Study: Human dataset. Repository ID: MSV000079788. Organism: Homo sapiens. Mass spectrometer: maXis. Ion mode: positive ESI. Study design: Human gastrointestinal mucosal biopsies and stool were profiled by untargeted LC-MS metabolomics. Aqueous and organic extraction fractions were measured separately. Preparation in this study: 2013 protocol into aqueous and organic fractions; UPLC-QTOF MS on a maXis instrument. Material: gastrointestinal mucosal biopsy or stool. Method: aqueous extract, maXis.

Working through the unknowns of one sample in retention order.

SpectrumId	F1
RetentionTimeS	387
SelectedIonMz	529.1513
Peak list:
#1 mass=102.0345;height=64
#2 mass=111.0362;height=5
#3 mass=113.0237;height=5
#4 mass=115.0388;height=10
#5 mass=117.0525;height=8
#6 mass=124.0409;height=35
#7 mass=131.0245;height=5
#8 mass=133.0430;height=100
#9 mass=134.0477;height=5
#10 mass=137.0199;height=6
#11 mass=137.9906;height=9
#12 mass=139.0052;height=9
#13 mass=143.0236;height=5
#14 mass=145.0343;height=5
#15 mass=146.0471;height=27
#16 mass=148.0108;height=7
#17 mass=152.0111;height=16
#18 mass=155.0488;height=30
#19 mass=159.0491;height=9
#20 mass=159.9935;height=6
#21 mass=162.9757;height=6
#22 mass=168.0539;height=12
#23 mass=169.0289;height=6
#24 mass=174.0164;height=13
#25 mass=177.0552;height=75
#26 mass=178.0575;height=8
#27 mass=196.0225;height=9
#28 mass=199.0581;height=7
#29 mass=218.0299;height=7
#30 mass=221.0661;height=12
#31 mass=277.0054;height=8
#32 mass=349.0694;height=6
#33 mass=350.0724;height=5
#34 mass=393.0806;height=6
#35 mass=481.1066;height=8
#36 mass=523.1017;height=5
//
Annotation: By mass alone: 115.0388 C5H7O3+, 113.0237 C5H5O3+, 102.0345 C7H4N+.

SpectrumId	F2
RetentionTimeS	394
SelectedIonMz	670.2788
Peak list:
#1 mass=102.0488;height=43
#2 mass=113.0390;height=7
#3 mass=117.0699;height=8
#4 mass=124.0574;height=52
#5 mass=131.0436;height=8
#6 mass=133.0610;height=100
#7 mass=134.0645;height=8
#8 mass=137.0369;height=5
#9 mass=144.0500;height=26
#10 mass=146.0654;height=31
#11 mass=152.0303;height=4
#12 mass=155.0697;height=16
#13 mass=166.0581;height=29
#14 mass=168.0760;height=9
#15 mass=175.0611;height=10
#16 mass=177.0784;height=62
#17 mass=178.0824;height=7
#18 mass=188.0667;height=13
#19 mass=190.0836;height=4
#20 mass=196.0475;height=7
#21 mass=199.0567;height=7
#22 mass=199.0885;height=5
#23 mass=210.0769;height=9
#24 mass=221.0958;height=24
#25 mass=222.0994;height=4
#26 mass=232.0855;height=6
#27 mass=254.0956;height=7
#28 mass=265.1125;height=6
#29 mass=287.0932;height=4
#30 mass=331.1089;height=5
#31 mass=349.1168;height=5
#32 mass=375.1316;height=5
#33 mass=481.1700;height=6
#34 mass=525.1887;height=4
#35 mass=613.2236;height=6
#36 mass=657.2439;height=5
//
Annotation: By mass alone: 117.0699 C9H9+, 113.0390 C9H5+.

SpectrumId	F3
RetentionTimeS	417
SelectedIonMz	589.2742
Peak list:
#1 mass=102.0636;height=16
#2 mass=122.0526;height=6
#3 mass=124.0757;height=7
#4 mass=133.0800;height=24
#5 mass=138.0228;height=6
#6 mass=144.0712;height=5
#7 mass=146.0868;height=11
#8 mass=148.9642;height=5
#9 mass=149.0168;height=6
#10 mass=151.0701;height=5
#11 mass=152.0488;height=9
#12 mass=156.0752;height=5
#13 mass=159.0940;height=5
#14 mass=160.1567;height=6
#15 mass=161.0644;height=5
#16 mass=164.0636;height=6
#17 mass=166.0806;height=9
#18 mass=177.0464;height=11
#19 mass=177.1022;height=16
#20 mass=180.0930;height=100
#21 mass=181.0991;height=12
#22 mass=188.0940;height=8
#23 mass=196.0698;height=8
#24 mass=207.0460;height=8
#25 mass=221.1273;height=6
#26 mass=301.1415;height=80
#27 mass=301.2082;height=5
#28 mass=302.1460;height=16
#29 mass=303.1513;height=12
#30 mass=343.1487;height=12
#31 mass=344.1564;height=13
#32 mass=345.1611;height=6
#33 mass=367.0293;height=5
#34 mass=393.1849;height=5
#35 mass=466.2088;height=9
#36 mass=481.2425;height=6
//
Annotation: Formula candidates: C32H38FN6O2S+ (100% of fragment height). By mass alone: 160.1567 C6H18N5+.
